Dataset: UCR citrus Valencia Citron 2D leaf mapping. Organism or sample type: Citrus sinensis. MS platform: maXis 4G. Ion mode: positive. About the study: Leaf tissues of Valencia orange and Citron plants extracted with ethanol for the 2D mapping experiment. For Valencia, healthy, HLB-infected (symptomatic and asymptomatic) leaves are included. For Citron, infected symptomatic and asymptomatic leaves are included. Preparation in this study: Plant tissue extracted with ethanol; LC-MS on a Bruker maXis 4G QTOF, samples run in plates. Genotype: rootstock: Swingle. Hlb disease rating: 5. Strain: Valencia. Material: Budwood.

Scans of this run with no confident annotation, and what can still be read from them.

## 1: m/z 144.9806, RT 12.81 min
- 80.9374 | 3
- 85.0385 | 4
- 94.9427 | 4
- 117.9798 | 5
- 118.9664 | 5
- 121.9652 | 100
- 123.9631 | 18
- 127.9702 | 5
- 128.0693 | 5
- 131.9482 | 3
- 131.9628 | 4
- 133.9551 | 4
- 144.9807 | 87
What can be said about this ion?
Reads as inorganic or metal-containing ion.

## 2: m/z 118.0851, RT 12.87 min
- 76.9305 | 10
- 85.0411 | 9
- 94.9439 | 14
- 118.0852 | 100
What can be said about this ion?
Tentative composition C5H12NO2+.

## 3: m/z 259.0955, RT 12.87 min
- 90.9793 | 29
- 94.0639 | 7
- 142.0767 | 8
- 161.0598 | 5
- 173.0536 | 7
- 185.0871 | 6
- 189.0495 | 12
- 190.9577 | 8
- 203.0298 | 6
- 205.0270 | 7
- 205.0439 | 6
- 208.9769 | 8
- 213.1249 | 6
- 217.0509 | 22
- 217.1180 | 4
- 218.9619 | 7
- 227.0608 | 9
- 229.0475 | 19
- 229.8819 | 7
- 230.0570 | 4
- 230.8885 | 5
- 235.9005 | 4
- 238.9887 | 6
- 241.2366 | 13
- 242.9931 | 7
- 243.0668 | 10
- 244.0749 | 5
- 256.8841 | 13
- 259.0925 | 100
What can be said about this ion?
Composition C15H15O4+; not identified further. A better scan would help confirm this.

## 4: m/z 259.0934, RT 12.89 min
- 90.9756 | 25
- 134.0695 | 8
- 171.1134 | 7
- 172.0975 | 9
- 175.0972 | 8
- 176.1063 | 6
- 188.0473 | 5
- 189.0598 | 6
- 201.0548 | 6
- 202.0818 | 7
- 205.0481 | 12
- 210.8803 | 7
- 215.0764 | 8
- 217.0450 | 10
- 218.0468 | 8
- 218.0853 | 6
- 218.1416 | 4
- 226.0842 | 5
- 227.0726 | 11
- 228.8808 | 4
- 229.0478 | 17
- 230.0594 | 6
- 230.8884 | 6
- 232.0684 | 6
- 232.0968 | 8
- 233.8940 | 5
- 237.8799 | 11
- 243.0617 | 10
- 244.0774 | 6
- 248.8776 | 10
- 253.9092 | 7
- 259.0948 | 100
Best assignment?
Composition C15H15O4+; not identified further. A better scan would help confirm this.

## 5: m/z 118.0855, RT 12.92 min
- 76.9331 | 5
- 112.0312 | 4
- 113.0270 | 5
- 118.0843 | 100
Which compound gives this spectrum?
Tentative composition C5H12NO2+.

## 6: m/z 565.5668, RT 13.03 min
- 152.9465 | 2
- 178.9173 | 2
- 184.8872 | 2
- 187.7839 | 3
- 207.1634 | 2
- 213.0629 | 3
- 225.8453 | 3
- 227.0912 | 2
- 233.0402 | 2
- 281.2967 | 5
- 282.2778 | 79 C18H36NO+
- 283.2810 | 23
- 284.2765 | 2
- 296.6901 | 2
- 299.3035 | 17 C18H39N2O+
- 299.3387 | 3
- 300.3031 | 5
- 309.3223 | 12 C20H41N2+
- 310.3098 | 100 C20H40NO+
- 311.3104 | 14
- 311.9161 | 2
- 327.3398 | 16
- 328.3386 | 4
- 329.3185 | 3
- 353.8090 | 3
- 358.8126 | 2
- 359.2106 | 2
- 394.8559 | 2
- 406.7469 | 3
- 471.7970 | 3
- 518.2693 | 4
- 539.8011 | 2
- 547.5644 | 4
- 563.1974 | 2
- 563.3771 | 4
- 565.5650 | 93 C36H73N2O2+ precursor
Identity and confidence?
[M+H]+ of C36H72N2O2; a weak lead is N-[2-(hexadecanoylamino)ethyl]octadecanamide, CCCCCCCCCCCCCCCCCC(=O)NCCNC(=O)CCCCCCCCCCCCCCC or something close to it. A better scan would help confirm this.
Structure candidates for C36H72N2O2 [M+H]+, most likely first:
- N-[2-(hexadecanoylamino)ethyl]octadecanamide, CCCCCCCCCCCCCCCCCC(=O)NCCNC(=O)CCCCCCCCCCCCCCC: 0.69
- something else: 0.31

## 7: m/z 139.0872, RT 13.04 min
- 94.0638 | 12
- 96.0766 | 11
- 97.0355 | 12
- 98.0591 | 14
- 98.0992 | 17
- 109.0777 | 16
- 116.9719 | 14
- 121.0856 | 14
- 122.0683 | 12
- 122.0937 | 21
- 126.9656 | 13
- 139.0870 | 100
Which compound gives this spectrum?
Tentative composition C7H11N2O+. A better scan would help confirm this.

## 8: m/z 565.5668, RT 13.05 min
- 80.9454 | 1
- 85.0254 | 1
- 132.9901 | 1
- 158.9657 | 2
- 166.0821 | 1
- 190.9053 | 1
- 200.0034 | 1
- 208.8895 | 1
- 226.9484 | 2
- 229.1148 | 1
- 230.1206 | 1
- 240.9245 | 1
- 281.1241 | 1
- 281.2945 | 10 C18H37N2+
- 282.2785 | 36 C18H36NO+
- 282.8120 | 1
- 283.2842 | 7
- 290.8337 | 1
- 299.3028 | 10 C18H39N2O+
- 300.3128 | 4
- 301.3189 | 1
- 309.3246 | 11 C20H41N2+
- 309.7141 | 1
- 310.3095 | 46 C20H40NO+
- 311.1781 | 1
- 311.3122 | 12
- 327.3393 | 8
- 328.3387 | 3
- 332.0070 | 1
- 384.8048 | 1
- 399.8904 | 1
- 407.7988 | 1
- 418.0479 | 1
- 547.5578 | 2
- 563.4922 | 1
- 565.5667 | 100 C36H73N2O2+ precursor
What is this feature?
Likely N-[2-(hexadecanoylamino)ethyl]octadecanamide, CCCCCCCCCCCCCCCCCC(=O)NCCNC(=O)CCCCCCCCCCCCCCC or a close isomer (C36H72N2O2, [M+H]+).
Structure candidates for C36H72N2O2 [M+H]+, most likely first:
- N-[2-(hexadecanoylamino)ethyl]octadecanamide, CCCCCCCCCCCCCCCCCC(=O)NCCNC(=O)CCCCCCCCCCCCCCC: 0.72
- something else: 0.28

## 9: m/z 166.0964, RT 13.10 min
- 83.0579 | 5 C4H7N2+ (loss of C4H5NO)
- 107.0642 | 10
- 112.0893 | 9
- 123.0458 | 8
- 123.0748 | 14
- 124.0844 | 66 C6H10N3+ (loss of C2H2O)
- 125.0839 | 26
- 126.0762 | 7
- 141.0756 | 7
- 142.0608 | 15
- 148.0896 | 10
- 166.0970 | 100 C8H12N3O+ precursor
What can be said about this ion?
C8H12N3O+; most likely C8H11N3O as [M+H]+. No structure assigned.
Structure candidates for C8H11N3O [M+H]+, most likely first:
- N-(2,5-dimethylpyrimidin-4-yl)acetamide, CC(=O)Nc1nc(C)ncc1C (in silico): 0.09
- CC(=O)Nc1cnc(C)nc1C (in silico): 0.04
- CC(=O)Nc1nc(C)cnc1C (in silico): 0.04
- something else: 0.83

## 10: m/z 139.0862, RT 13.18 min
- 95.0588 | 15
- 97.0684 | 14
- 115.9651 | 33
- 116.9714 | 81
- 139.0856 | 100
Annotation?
Tentative composition C7H11N2O+. A better scan would help confirm this.

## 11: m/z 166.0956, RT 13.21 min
- 122.0752 | 6
- 123.0847 | 6
- 124.0867 | 27 C6H10N3+ (loss of C2H2O)
- 125.0710 | 12 C6H9N2O+ (loss of C2H3N)
- 142.9773 | 9
- 148.0879 | 8
- 150.0952 | 6
- 156.9837 | 5
- 166.0970 | 100 C8H12N3O+ precursor
Which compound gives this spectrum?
Tentative composition C8H12N3O+. A better scan would help confirm this.

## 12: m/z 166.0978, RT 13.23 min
- 83.0640 | 11
- 110.0723 | 10
- 122.0683 | 8
- 124.0854 | 25 C6H10N3+ (loss of C2H2O)
- 125.0806 | 20
- 126.0418 | 11
- 126.0637 | 13 C5H8N3O+ (loss of C3H4)
- 133.9693 | 12
- 148.0842 | 20 C8H10N3+ (loss of H2O)
- 148.1115 | 5
- 166.0961 | 100 C8H12N3O+ precursor
Identity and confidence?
Composition C8H12N3O+; not identified further. A better scan would help confirm this.

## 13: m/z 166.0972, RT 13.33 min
- 82.9441 | 8
- 84.9620 | 10
- 124.0859 | 83 C6H10N3+ (loss of C2H2O)
- 125.0537 | 12
- 125.0814 | 16
- 148.0852 | 9 C8H10N3+ (loss of H2O)
- 150.0550 | 6
- 150.0908 | 11
- 166.0947 | 100 C8H12N3O+ precursor
What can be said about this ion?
Tentative composition C8H12N3O+.

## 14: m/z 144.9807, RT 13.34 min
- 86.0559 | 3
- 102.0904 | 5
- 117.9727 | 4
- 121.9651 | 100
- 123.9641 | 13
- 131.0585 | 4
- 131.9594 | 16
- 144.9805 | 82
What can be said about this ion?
Reads as inorganic or metal-containing ion.

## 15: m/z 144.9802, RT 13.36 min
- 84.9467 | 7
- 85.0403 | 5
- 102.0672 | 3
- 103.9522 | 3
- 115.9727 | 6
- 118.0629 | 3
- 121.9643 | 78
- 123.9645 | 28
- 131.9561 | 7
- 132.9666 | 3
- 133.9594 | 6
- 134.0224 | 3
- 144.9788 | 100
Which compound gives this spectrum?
Reads as inorganic or metal-containing ion.

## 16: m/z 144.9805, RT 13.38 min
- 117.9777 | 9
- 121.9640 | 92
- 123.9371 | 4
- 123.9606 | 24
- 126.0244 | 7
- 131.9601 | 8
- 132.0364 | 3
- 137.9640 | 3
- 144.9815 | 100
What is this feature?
Reads as inorganic or metal-containing ion.
